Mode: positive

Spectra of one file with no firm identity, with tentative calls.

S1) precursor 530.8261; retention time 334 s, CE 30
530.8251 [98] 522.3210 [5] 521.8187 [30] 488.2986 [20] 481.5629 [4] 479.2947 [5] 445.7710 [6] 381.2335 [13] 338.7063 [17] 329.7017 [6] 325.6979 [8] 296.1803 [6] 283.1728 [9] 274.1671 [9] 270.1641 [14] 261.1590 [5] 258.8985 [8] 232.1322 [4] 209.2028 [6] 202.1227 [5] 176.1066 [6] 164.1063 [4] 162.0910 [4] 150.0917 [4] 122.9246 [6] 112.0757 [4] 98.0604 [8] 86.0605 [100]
Low-mass fragments fit 98.0604 C5H8NO+, 86.0605 C4H8NO+. Formula: undetermined. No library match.

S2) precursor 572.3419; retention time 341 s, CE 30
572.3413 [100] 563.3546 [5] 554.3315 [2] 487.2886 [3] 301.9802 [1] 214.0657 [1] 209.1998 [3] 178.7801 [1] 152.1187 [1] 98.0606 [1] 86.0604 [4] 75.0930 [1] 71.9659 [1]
Low-mass fragments fit 152.1187 C8H14N3+, 98.0606 C5H8NO+, 86.0604 C4H8NO+. Formula: undetermined. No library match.

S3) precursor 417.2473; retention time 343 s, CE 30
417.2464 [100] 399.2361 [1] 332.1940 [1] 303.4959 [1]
Ion formula C20H34N4NaO4+; adduct and structure open. This ion alone may not settle the call.

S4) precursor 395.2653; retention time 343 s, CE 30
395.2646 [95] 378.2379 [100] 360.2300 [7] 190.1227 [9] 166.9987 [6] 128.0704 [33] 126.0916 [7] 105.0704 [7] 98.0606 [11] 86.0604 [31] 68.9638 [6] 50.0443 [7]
Ion formula C20H35N4O4+; adduct and structure open.

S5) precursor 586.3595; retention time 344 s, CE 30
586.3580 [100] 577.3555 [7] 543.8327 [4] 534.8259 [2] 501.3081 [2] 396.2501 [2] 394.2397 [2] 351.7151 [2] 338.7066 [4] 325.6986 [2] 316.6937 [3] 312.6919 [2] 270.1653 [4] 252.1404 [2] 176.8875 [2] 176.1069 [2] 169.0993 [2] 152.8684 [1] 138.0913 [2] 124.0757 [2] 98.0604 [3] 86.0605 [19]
Low-mass fragments fit 98.0604 C5H8NO+, 86.0605 C4H8NO+. Formula: undetermined. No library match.

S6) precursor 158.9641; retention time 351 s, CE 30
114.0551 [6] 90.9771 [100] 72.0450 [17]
Formula: undetermined. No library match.

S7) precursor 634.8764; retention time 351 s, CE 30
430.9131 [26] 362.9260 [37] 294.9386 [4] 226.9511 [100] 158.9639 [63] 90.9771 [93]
Likely inorganic or metal-containing ion.

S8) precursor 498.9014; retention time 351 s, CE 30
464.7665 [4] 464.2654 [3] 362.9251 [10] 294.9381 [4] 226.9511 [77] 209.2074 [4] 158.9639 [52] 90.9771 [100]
Likely salt cluster ion: C7H3O10F6Na6+.
